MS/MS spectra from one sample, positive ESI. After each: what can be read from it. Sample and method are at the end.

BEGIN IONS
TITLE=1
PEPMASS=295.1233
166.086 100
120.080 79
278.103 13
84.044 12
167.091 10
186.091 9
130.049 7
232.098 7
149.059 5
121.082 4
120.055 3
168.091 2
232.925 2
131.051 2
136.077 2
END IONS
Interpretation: Tentative formulas, best first: C13H19N4O2S+ (78% of fragment height). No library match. RT = 1.8 min

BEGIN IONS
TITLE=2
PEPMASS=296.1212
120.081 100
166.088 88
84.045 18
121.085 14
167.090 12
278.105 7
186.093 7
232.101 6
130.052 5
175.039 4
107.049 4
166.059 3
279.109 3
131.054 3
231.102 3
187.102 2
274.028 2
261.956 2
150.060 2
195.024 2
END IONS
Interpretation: Small ions: 84.045 C4H6NO+. No confident formula. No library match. RT = 2.1 min

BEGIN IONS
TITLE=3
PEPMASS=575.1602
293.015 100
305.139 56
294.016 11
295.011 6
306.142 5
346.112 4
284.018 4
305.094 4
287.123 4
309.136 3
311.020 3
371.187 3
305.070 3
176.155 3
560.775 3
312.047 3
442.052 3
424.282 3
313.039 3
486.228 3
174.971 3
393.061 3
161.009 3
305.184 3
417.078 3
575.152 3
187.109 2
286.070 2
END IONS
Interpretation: Tentative formulas, best first: C24H31O16+ (87% of fragment height). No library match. RT = 2.3 min

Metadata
Species: Homo sapiens
Acquired on: impact
Method: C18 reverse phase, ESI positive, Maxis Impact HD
Clinical group: healthy
Time: day 24
Extract: ethanol-water (9:1)
Material: feces
Title: Malawi Legume Study
